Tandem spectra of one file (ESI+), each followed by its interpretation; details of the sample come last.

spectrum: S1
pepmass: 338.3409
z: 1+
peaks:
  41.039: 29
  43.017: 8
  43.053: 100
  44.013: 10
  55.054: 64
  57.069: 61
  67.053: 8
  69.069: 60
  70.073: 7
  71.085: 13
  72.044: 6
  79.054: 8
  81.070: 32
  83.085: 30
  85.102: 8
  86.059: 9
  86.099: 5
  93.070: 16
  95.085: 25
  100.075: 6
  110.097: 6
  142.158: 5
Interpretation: Ion C22H44NO+, likely [M+H]+ of C22H43NO; structure open. (p = 0.92). Observed at 14.2 min.
Peak assignments: 41.039 C3H5+; 43.017 C2H3O+; 43.053 C3H7+; 44.013 CH2NO+; 55.054 C4H7+; 57.069 C4H9+; 67.053 C5H7+; 69.069 C5H9+; 71.085 C5H11+; 72.044 C3H6NO+; 79.054 C6H7+; 81.070 C6H9+; 83.085 C6H11+; 85.102 C6H13+; 93.070 C7H9+; 95.085 C7H11+; 100.075 C5H10NO+; 110.097 C7H12N+

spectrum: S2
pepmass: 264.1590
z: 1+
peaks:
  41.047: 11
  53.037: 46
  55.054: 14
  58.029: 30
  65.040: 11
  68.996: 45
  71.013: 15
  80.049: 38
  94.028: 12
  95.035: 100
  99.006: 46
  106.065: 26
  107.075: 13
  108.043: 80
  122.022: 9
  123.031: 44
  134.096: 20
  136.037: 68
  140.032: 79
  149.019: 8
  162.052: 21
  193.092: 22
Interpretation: Ion C15H22NO3+, likely [M+H]+ of C15H21NO3; structure open. Observed at 14.1 min.

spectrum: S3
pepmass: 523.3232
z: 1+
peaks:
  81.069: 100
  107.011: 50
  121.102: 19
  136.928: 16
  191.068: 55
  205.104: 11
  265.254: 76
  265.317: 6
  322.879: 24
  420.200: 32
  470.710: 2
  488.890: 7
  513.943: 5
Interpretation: Ion C27H48NaO8+, likely [M+Na]+ of C27H48O8; structure open. A better scan would help confirm this. (p = 0.93). Observed at 13.8 min.
Peak assignments: 81.069 C6H9+; 107.011 C4H4NaO2+; 121.102 C9H13+; 191.068 C9H12NaO3+
Possible structures for C27H48O8 [M+Na]+ (probability): 2,3-diacetyloxypropyl 12-acetyloxyoctadecanoate, CCCCCCC(CCCCCCCCCCC(=O)OCC(COC(C)=O)OC(C)=O)OC(C)=O, p=0.30; 1,3-diacetyloxypropan-2-yl 12-acetyloxyoctadecanoate, CCCCCCC(CCCCCCCCCCC(=O)OC(COC(C)=O)COC(C)=O)OC(C)=O, p=0.12; CCCCCCCC(CCCCCCCCCC(=O)OCC(COC(C)=O)OC(C)=O)OC(C)=O, p=0.09; 2,3-diacetyloxypropyl 10-acetyloxyoctadecanoate, CCCCCCCCC(CCCCCCCCC(=O)OCC(COC(C)=O)OC(C)=O)OC(C)=O, p=0.05; 2,3-diacetyloxypropyl 3-acetyloxyoctadecanoate, CCCCCCCCCCCCCCCC(CC(=O)OCC(COC(C)=O)OC(C)=O)OC(C)=O, p=0.04; something else, p=0.40

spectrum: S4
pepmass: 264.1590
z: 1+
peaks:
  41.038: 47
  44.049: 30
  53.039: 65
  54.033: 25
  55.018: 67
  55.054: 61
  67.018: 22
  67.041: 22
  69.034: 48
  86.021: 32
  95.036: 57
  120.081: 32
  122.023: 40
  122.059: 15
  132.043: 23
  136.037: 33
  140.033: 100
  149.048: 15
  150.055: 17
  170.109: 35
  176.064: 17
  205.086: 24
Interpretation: Tentatively Pyridoxatin, C=CC1CC(C)CC(C)C1c1c(O)ccn(O)c1=O (C15H21NO3, [M+H]+). (p = 0.67). Observed at 14.0 min.
Peak assignments: 41.038 C3H5+; 44.049 C2H6N+; 53.039 C4H5+; 54.033 C3H4N+; 55.018 C3H3O+; 55.054 C4H7+; 67.018 C4H3O+; 69.034 C4H5O+; 95.036 C5H5NO+•; 120.081 C8H10N+; 122.023 C6H4NO2+; 140.033 C6H6NO3+; 149.048 C8H7NO2+•; 150.055 C8H8NO2+; 170.109 C13H14+•; 205.086 C12H13O3+ (C3H9N lost)
Possible structures for C15H21NO3 [M+H]+ (probability): Pyridoxatin, C=CC1CC(C)CC(C)C1c1c(O)ccn(O)c1=O, p=0.67; CC1CCC2C(C1)c1c(ccn(O)c1=O)OC2(C)C, p=0.04; something else, p=0.29

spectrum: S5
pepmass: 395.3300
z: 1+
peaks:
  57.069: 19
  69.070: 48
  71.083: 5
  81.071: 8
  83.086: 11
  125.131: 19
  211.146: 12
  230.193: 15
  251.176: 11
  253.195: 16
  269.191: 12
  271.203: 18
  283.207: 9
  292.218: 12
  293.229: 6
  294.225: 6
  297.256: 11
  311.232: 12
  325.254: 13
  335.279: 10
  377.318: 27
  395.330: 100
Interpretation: Best ion formula, uncertain: C28H43O+. A better scan would help confirm this. Observed at 14.1 min.

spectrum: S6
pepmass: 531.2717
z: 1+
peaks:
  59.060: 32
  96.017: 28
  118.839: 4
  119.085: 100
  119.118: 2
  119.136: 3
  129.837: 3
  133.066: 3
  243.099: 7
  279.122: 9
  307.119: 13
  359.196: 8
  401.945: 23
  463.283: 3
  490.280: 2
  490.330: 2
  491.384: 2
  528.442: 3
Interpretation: Fragments with one fitting formula: 119.085 C9H11+, 59.060 C2H7N2+. Observed at 14.0 min.

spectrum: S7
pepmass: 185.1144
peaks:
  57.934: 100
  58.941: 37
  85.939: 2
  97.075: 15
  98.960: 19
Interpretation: Reads as inorganic or metal-containing ion. (p = 0.80). Observed at 13.8 min.

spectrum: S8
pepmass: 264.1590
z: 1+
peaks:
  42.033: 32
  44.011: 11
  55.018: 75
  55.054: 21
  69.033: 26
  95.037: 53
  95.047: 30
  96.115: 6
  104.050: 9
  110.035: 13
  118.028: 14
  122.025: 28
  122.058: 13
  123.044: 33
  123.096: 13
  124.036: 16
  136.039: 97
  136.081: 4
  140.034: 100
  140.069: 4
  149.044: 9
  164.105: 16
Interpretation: Ion C15H22NO3+, likely [M+H]+ of C15H21NO3; structure open. (p = 0.78). Observed at 14.1 min.
Peak assignments: 42.033 C2H4N+; 55.018 C3H3O+; 55.054 C4H7+; 69.033 C4H5O+; 95.037 C5H5NO+•; 118.028 C7H4NO+; 123.044 C7H7O2+; 136.039 C7H6NO2+; 140.034 C6H6NO3+
Possible structures for C15H21NO3 [M+H]+ (probability): Pyridoxatin, C=CC1CC(C)CC(C)C1c1c(O)ccn(O)c1=O, p=0.22; N-(Heptan-4-yl)benzo[d][1,3]dioxole-5-carboxamide, CCCC(CCC)NC(=O)c1ccc2c(c1)OCO2, p=0.04; something else, p=0.74

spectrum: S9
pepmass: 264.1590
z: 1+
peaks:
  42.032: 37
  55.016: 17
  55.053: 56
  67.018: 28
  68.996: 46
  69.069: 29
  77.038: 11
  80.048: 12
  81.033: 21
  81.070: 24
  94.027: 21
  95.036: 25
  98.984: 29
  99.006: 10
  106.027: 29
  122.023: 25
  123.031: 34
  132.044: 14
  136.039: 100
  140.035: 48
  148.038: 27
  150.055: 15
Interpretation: Ion C15H22NO3+, likely [M+H]+ of C15H21NO3; structure open. (p = 0.89). Observed at 13.8 min.
Peak assignments: 55.053 C4H7+; 67.018 C4H3O+; 68.996 C3HO2+; 69.069 C5H9+; 77.038 C6H5+; 81.033 C5H5O+; 81.070 C6H9+; 95.036 C5H5NO+•; 122.023 C6H4NO2+; 123.031 C6H5NO2+•; 132.044 C8H6NO+; 136.039 C7H6NO2+; 140.035 C6H6NO3+; 150.055 C8H8NO2+
Possible structures for C15H21NO3 [M+H]+ (probability): Pyridoxatin, C=CC1CC(C)CC(C)C1c1c(O)ccn(O)c1=O, p=0.48; C=C(C)C1CCC(C)CC1c1c(O)ccn(O)c1=O, p=0.06; CC1CCC2C(C1)c1c(ccn(O)c1=O)OC2(C)C, p=0.06; something else, p=0.40

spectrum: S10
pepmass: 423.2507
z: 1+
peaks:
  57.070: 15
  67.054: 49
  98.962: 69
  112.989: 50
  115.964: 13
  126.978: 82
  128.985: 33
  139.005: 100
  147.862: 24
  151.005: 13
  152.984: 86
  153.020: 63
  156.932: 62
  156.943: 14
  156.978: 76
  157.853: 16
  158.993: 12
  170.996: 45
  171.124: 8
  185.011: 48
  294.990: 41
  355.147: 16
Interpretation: Fragments with one fitting formula: 67.054 C5H7+, 57.070 C4H9+. Observed at 13.9 min.

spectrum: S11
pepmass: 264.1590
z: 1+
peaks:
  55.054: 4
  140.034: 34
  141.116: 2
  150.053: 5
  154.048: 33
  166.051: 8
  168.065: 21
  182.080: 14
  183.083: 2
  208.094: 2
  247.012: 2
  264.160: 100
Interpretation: Ion C15H22NO3+, likely [M+H]+ of C15H21NO3; structure open. A better scan would help confirm this. (p = 0.90). Observed at 13.9 min.
Peak assignments: 55.054 C4H7+; 140.034 C6H6NO3+; 166.051 C8H8NO3+ (C7H14 lost); 168.065 C8H10NO3+ (C7H12 lost); 182.080 C9H12NO3+ (C6H10 lost); 264.160 precursor
Possible structures for C15H21NO3 [M+H]+ (probability): Pyridoxatin, C=CC1CC(C)CC(C)C1c1c(O)ccn(O)c1=O, p=0.39; C=C(C)C1CCC(C)CC1c1c(O)ccn(O)c1=O, p=0.05; CC1CCC2C(C1)c1c(ccn(O)c1=O)OC2(C)C, p=0.05; something else, p=0.51

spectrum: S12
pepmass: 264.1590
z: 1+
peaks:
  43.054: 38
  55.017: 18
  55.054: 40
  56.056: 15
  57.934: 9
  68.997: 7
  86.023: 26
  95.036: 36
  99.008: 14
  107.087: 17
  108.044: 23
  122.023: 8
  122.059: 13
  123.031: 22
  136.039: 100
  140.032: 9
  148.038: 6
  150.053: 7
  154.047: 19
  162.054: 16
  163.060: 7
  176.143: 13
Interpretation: Tentatively Pyridoxatin, C=CC1CC(C)CC(C)C1c1c(O)ccn(O)c1=O (C15H21NO3, [M+H]+). (p = 0.67). Observed at 13.9 min.
Peak assignments: 43.054 C3H7+; 55.017 C3H3O+; 55.054 C4H7+; 68.997 C3HO2+; 86.023 C3H4NO2+; 95.036 C5H5NO+•; 99.008 C4H3O3+; 108.044 C6H6NO+; 122.023 C6H4NO2+; 122.059 C7H8NO+; 123.031 C6H5NO2+•; 136.039 C7H6NO2+; 148.038 C8H6NO2+; 162.054 C9H8NO2+; 176.143 C12H18N+ (C3H4O3 lost)
Possible structures for C15H21NO3 [M+H]+ (probability): Pyridoxatin, C=CC1CC(C)CC(C)C1c1c(O)ccn(O)c1=O, p=0.67; CCCCCC=CCNc1c(O)cccc1C(=O)O, p=0.05; something else, p=0.28

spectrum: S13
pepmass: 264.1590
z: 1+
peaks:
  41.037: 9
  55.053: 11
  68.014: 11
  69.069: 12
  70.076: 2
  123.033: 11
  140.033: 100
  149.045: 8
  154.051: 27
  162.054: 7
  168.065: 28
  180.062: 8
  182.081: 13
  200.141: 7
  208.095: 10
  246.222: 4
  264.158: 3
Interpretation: Ion C15H22NO3+, likely [M+H]+ of C15H21NO3; structure open. A better scan would help confirm this. (p = 0.90). Observed at 14.1 min.
Peak assignments: 55.053 C4H7+; 140.033 C6H6NO3+; 154.051 C7H8NO3+; 162.054 C9H8NO2+; 168.065 C8H10NO3+ (C7H12 lost); 182.081 C9H12NO3+ (C6H10 lost); 264.158 precursor
Possible structures for C15H21NO3 [M+H]+ (probability): Pyridoxatin, C=CC1CC(C)CC(C)C1c1c(O)ccn(O)c1=O, p=0.39; C=C(C)C1CCC(C)CC1c1c(O)ccn(O)c1=O, p=0.05; CC1CCC2C(C1)c1c(ccn(O)c1=O)OC2(C)C, p=0.05; something else, p=0.51

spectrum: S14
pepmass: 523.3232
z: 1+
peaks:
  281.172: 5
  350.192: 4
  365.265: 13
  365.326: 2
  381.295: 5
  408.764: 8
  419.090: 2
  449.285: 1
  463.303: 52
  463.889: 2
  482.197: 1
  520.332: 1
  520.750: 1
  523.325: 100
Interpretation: Ion C27H48NaO8+, likely [M+Na]+ of C27H48O8; structure open. (p = 0.93). Observed at 13.8 min.
Peak assignments: 281.172 C14H26NaO4+; 365.265 C20H38NaO4+; 463.303 C25H44NaO6+ (C2H4O2 lost); 523.325 precursor
Possible structures for C27H48O8 [M+Na]+ (probability): 2,3-diacetyloxypropyl 12-acetyloxyoctadecanoate, CCCCCCC(CCCCCCCCCCC(=O)OCC(COC(C)=O)OC(C)=O)OC(C)=O, p=0.30; 1,3-diacetyloxypropan-2-yl 12-acetyloxyoctadecanoate, CCCCCCC(CCCCCCCCCCC(=O)OC(COC(C)=O)COC(C)=O)OC(C)=O, p=0.13; CCCCCCCC(CCCCCCCCCC(=O)OCC(COC(C)=O)OC(C)=O)OC(C)=O, p=0.10; 2,3-diacetyloxypropyl 10-acetyloxyoctadecanoate, CCCCCCCCC(CCCCCCCCC(=O)OCC(COC(C)=O)OC(C)=O)OC(C)=O, p=0.05; 2,3-diacetyloxypropyl 3-acetyloxyoctadecanoate, CCCCCCCCCCCCCCCC(CC(=O)OCC(COC(C)=O)OC(C)=O)OC(C)=O, p=0.04; something else, p=0.38

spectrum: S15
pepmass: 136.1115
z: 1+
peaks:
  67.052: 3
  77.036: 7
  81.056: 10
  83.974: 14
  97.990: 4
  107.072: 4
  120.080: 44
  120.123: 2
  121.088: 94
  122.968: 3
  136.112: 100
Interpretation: Ion formula C9H14N+; adduct and structure open. A better scan would help confirm this. (p = 0.98). Observed at 13.8 min.
Peak assignments: 120.080 C8H10N+ (CH4 lost); 121.088 C8H11N+•; 136.112 precursor

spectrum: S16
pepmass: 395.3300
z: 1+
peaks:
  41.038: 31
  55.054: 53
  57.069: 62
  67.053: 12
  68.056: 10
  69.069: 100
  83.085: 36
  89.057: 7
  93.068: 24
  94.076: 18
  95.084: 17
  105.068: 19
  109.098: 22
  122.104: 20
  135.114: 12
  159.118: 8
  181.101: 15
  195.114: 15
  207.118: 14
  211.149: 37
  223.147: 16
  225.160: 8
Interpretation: Ion C28H43O+, likely [M+H]+ of C28H42O; structure open. (p = 0.74). Observed at 14.1 min.
Peak assignments: 41.038 C3H5+; 55.054 C4H7+; 57.069 C4H9+; 69.069 C5H9+; 83.085 C6H11+; 159.118 C12H15+; 181.101 C14H13+; 211.149 C16H19+; 223.147 C17H19+
Possible structures (probability): CC(C)C(C)C=CC(C)C1CC=C2C3=C(CCC21C)C1(C)CCC(O)CC1=CC3 as [M+H]+, p=0.30; Cc1c2c(cc3c1CCC1(C)C3CCC1C(C)C=CC(C)C(C)C)CC(O)CC2 as [M+H]+, p=0.08; Cerevisterol, CC(C)C(C)C=CC(C)C1CCC2C3=CC(O)C4(O)CC(O)CCC4(C)C3CCC21C as [M+H-2H2O]+, p=0.05; something else, p=0.57

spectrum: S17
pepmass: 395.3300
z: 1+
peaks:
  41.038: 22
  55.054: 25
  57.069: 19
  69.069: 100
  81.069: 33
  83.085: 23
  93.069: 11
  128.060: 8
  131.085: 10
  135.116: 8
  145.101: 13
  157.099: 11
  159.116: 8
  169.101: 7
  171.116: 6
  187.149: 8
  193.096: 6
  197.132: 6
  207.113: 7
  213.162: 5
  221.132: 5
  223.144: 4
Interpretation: Ion C28H43O+, likely [M+H]+ of C28H42O; structure open. (p = 0.78). Observed at 14.0 min.
Peak assignments: 41.038 C3H5+; 55.054 C4H7+; 57.069 C4H9+; 69.069 C5H9+; 81.069 C6H9+; 83.085 C6H11+; 93.069 C7H9+; 131.085 C10H11+; 135.116 C10H15+; 145.101 C11H13+; 159.116 C12H15+; 169.101 C13H13+; 171.116 C13H15+; 187.149 C14H19+; 197.132 C15H17+
Possible structures (probability): CC(C)C(C)C=CC(C)C1CC=C2C3=C(CCC21C)C1(C)CCC(O)CC1=CC3 as [M+H]+, p=0.30; Cc1c2c(cc3c1CCC1(C)C3CCC1C(C)C=CC(C)C(C)C)CC(O)CC2 as [M+H]+, p=0.08; Cerevisterol, CC(C)C(C)C=CC(C)C1CCC2C3=CC(O)C4(O)CC(O)CCC4(C)C3CCC21C as [M+H-2H2O]+, p=0.05; something else, p=0.57

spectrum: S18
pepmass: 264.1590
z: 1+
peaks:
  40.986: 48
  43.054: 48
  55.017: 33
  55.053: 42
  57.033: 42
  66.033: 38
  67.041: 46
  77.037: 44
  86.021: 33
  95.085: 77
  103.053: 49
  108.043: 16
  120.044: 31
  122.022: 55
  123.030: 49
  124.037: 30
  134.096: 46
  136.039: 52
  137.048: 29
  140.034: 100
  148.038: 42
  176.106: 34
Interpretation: Ion C15H22NO3+, likely [M+H]+ of C15H21NO3; structure open. (p = 0.80). Observed at 13.9 min.
Peak assignments: 43.054 C3H7+; 55.017 C3H3O+; 57.033 C3H5O+; 66.033 C4H4N+; 95.085 C7H11+; 103.053 C8H7+; 120.044 C7H6NO+; 134.096 C9H12N+; 136.039 C7H6NO2+; 137.048 C7H7NO2+•; 140.034 C6H6NO3+; 148.038 C8H6NO2+; 176.106 C11H14NO+ (C4H8O2 lost)
Possible structures for C15H21NO3 [M+H]+ (probability): Pyridoxatin, C=CC1CC(C)CC(C)C1c1c(O)ccn(O)c1=O, p=0.22; something else, p=0.78

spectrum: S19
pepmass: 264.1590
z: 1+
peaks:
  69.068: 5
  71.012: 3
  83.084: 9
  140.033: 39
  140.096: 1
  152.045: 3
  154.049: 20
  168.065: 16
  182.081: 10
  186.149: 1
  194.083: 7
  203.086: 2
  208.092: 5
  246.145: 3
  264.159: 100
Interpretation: Ion C15H22NO3+, likely [M+H]+ of C15H21NO3; structure open. A better scan would help confirm this. (p = 0.90). Observed at 13.9 min.
Peak assignments: 140.033 C6H6NO3+; 154.049 C7H8NO3+; 168.065 C8H10NO3+ (C7H12 lost); 182.081 C9H12NO3+ (C6H10 lost); 264.159 precursor
Possible structures for C15H21NO3 [M+H]+ (probability): Pyridoxatin, C=CC1CC(C)CC(C)C1c1c(O)ccn(O)c1=O, p=0.39; C=C(C)C1CCC(C)CC1c1c(O)ccn(O)c1=O, p=0.05; CC1CCC2C(C1)c1c(ccn(O)c1=O)OC2(C)C, p=0.05; something else, p=0.51

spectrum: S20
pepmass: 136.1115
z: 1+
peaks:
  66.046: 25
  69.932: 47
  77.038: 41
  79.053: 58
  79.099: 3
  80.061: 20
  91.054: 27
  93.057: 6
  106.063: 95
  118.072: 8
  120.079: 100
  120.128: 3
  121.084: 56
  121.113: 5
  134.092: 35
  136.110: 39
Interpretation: Ion formula C9H14N+; adduct and structure open. A better scan would help confirm this. Observed at 13.8 min.

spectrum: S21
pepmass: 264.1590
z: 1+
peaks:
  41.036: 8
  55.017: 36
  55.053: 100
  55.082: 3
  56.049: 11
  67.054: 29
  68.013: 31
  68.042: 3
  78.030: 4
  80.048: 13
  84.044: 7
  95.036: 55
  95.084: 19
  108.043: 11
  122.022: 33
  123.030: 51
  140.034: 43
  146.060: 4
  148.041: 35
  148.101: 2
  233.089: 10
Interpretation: Ion C15H22NO3+, likely [M+H]+ of C15H21NO3; structure open. A better scan would help confirm this. (p = 0.75). Observed at 14.2 min.
Peak assignments: 55.053 C4H7+; 56.049 C3H6N+; 67.054 C5H7+; 68.013 C3H2NO+; 80.048 C5H6N+; 84.044 C4H6NO+; 95.036 C5H5NO+•; 140.034 C6H6NO3+
Possible structures for C15H21NO3 [M+H]+ (probability): Pyridoxatin, C=CC1CC(C)CC(C)C1c1c(O)ccn(O)c1=O, p=0.18; something else, p=0.82

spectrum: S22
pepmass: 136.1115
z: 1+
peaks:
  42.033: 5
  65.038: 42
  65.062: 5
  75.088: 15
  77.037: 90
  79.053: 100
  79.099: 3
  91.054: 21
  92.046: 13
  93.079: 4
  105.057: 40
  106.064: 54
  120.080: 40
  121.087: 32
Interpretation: Ion formula C9H14N+; adduct and structure open. A better scan would help confirm this. Observed at 13.8 min.

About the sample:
Source: Aspergillus section Flavi
Mass spectrometer: Agilent Quadrupole Time-of-Flight LC/MS
Run details: time: 7 days; extract: isopropanol:ethyl acetate (1:3) with 1% formic acid; material: agar culture plugs; medium: Czapek yeast agar (CYA)
Project: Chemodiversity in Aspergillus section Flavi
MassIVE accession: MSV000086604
